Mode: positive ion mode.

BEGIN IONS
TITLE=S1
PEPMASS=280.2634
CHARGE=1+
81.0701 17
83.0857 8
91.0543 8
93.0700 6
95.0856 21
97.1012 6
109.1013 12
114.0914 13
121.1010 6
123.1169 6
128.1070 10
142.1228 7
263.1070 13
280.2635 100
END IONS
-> Tentatively the lipid FA 18:2 amide (C18H33NO, [M+H]+). Eluted at 310 s.
Peak assignments: 81.0701 C6H9+; 83.0857 C6H11+; 91.0543 C7H7+; 93.0700 C7H9+; 95.0856 C7H11+; 97.1012 C7H13+; 109.1013 C8H13+; 114.0914 C6H12NO+; 121.1010 C9H13+; 123.1169 C9H15+; 128.1070 C7H14NO+; 142.1228 C8H16NO+; 280.2635 C18H34NO+ precursor

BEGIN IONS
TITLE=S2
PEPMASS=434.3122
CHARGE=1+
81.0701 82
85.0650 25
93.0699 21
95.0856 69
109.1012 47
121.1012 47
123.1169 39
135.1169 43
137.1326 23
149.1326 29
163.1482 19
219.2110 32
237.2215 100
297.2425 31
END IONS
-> Candidate ion formulas, none certain: C22H44NO7+, score 0.70. Assuming C22H44NO7+: fragment formulas: 297.2425 C18H33O3+, 237.2215 C16H29O+, 219.2110 C16H27+, 163.1482 C12H19+, 149.1326 C11H17+, 137.1326 C10H17+, 135.1169 C10H15+, 123.1169 C9H15+, 121.1012 C9H13+, 109.1012 C8H13+, 95.0856 C7H11+, 93.0699 C7H9+, 85.0650 C5H9O+, 81.0701 C6H9+. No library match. Eluted at 305 s.

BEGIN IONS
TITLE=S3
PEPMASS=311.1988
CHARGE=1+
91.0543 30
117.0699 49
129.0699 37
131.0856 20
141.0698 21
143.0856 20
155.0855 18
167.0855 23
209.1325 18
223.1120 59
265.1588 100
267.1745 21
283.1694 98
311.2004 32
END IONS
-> Candidate ion formulas, none certain: C21H27O2+, score 0.82. Assuming C21H27O2+: fragment formulas: 283.1694 C19H23O2+, 267.1745 C19H23O+, 265.1588 C19H21O+, 223.1120 C16H15O+, 209.1325 C16H17+, 167.0855 C13H11+, 155.0855 C12H11+, 143.0856 C11H11+, 141.0698 C11H9+, 131.0856 C10H11+, 129.0699 C10H9+, 117.0699 C9H9+, 91.0543 C7H7+. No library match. Eluted at 312 s.

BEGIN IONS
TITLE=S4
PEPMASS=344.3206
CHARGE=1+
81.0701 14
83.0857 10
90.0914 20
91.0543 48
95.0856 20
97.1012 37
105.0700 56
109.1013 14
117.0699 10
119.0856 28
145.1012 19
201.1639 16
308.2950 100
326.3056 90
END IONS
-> By mass alone: 119.0856 C9H11+, 117.0699 C9H9+, 109.1013 C8H13+, 105.0700 C8H9+, 97.1012 C7H13+, 95.0856 C7H11+, 91.0543 C7H7+, 90.0914 C4H12NO+, 83.0857 C6H11+, 81.0701 C6H9+. No confident formula. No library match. Eluted at 301 s.

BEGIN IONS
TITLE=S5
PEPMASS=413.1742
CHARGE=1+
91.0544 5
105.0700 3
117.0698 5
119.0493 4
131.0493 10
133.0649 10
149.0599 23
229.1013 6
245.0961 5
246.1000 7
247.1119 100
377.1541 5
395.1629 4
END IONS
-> C27H25O4+; most likely C27H24O4 as [M+H]+. No structure assigned. Eluted at 299 s.
Peak assignments: 91.0544 C7H7+; 117.0698 C9H9+; 131.0493 C9H7O+; 133.0649 C9H9O+; 149.0599 C9H9O2+; 229.1013 C18H13+; 245.0961 C18H13O+; 247.1119 C18H15O+; 377.1541 C27H21O2+ (2 H2O lost); 395.1629 C27H23O3+ (H2O lost)

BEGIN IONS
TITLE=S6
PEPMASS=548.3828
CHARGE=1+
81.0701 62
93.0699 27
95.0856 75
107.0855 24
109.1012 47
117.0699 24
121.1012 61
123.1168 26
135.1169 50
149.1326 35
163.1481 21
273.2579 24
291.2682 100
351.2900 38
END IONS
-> By mass alone: 163.1481 C12H19+, 149.1326 C11H17+, 135.1169 C10H15+, 123.1168 C9H15+, 121.1012 C9H13+, 117.0699 C9H9+, 109.1012 C8H13+, 107.0855 C8H11+, 95.0856 C7H11+, 93.0699 C7H9+, 81.0701 C6H9+. No confident formula. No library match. Eluted at 317 s.

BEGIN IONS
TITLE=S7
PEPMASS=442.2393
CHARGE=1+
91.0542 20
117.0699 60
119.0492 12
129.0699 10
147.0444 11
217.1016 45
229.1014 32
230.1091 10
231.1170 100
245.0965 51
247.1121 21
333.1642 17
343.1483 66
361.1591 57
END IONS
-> By mass alone: 129.0699 C10H9+, 117.0699 C9H9+, 91.0542 C7H7+. Candidate ion formulas, none certain: C29H32NO3+, score 0.22. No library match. Eluted at 301 s.

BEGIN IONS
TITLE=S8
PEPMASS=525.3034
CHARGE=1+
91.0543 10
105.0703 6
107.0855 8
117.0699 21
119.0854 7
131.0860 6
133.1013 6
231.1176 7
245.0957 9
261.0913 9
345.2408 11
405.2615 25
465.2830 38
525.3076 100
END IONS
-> Losses from the precursor: C2H4O2 to 465.2830, C6H12O6 to 345.2408. By mass alone: 133.1013 C10H13+, 131.0860 C10H11+, 119.0854 C9H11+, 117.0699 C9H9+, 107.0855 C8H11+, 105.0703 C8H9+, 91.0543 C7H7+. Candidate ion formulas, none certain: C28H45O9+, score 0.22; C32H45O4S+, score 0.17. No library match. Eluted at 316 s.

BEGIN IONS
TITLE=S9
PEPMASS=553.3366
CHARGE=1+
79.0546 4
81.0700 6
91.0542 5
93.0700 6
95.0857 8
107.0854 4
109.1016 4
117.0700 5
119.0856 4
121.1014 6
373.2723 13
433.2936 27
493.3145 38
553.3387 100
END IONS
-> Losses from the precursor: C2H4O2 to 493.3145, C6H12O6 to 373.2723. Candidate ion formulas, none certain: C30H49O9+, score 0.86. Assuming C30H49O9+: fragments: 493.3145 C28H45O7+, 433.2936 C26H41O5+, 373.2723 C24H37O3+, 121.1014 C9H13+, 119.0856 C9H11+, 117.0700 C9H9+, 109.1016 C8H13+, 107.0854 C8H11+, 95.0857 C7H11+, 93.0700 C7H9+, 91.0542 C7H7+, 81.0700 C6H9+, 79.0546 C6H7+. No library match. Eluted at 320 s.

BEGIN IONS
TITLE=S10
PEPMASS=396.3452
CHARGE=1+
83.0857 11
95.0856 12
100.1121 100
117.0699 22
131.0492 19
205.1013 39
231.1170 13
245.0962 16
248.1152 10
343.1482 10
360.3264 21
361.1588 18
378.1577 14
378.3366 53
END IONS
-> C24H46NO3+; most likely C24H45NO3 as [M+H]+. No structure assigned. Eluted at 313 s.
Peak assignments: 83.0857 C6H11+; 95.0856 C7H11+; 100.1121 C6H14N+; 117.0699 C9H9+; 131.0492 C9H7O+; 360.3264 C24H42NO+ (2 H2O lost); 378.3366 C24H44NO2+ (H2O lost)

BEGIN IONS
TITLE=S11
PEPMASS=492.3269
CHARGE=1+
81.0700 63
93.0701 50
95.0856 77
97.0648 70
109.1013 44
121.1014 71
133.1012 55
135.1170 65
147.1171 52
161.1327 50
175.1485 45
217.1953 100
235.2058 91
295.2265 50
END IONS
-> By mass alone: 161.1327 C12H17+, 147.1171 C11H15+, 135.1170 C10H15+, 133.1012 C10H13+, 121.1014 C9H13+, 109.1013 C8H13+, 95.0856 C7H11+, 93.0701 C7H9+, 81.0700 C6H9+. No confident formula. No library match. Eluted at 298 s.

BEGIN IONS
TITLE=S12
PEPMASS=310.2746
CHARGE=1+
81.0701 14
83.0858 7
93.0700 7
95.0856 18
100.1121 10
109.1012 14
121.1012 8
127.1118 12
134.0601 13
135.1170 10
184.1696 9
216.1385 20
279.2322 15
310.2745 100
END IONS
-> Composition C19H36NO2+; not identified further. Eluted at 315 s.
Peak assignments: 81.0701 C6H9+; 83.0858 C6H11+; 93.0700 C7H9+; 95.0856 C7H11+; 100.1121 C6H14N+; 109.1012 C8H13+; 121.1012 C9H13+; 127.1118 C8H15O+; 135.1170 C10H15+; 184.1696 C11H22NO+; 279.2322 C18H31O2+ (CH5N lost); 310.2745 C19H36NO2+ precursor

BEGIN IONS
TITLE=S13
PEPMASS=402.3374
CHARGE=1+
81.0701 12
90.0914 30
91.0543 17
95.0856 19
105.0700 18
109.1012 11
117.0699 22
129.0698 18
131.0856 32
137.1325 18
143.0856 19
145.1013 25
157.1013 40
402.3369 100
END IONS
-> C26H44NO2+; most likely C26H43NO2 as [M+H]+. No structure assigned. Eluted at 291 s.
Peak assignments: 81.0701 C6H9+; 90.0914 C4H12NO+; 91.0543 C7H7+; 95.0856 C7H11+; 105.0700 C8H9+; 109.1012 C8H13+; 117.0699 C9H9+; 129.0698 C10H9+; 131.0856 C10H11+; 137.1325 C10H17+; 143.0856 C11H11+; 145.1013 C11H13+; 157.1013 C12H13+; 402.3369 C26H44NO2+ precursor

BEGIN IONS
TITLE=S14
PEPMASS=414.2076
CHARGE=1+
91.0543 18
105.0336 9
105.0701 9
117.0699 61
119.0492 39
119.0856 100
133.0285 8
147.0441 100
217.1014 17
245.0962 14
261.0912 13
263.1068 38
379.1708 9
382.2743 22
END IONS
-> By mass alone: 119.0856 C9H11+, 117.0699 C9H9+, 105.0701 C8H9+, 91.0543 C7H7+. Candidate ion formulas, none certain: C27H28NO3+, score 0.40. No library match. Eluted at 317 s.

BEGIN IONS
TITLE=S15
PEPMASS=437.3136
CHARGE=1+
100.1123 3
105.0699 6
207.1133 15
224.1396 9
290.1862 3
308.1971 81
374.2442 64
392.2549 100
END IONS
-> Best ion formula, uncertain: C23H41N4O4+. Eluted at 304 s.
Peak assignments: 105.0699 C8H9+; 207.1133 C11H15N2O2+; 224.1396 C11H18N3O2+; 308.1971 C16H26N3O3+; 374.2442 C21H32N3O3+ (C2H9NO lost); 392.2549 C21H34N3O4+ (C2H7N lost)

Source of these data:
Organism or sample type: Marinobacter
MS platform: Q Exactive
Preparation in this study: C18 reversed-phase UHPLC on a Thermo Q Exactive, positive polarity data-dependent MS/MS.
Treatment: iron 3 mM
Study: Bacterial inhibitory zone exp 20190118
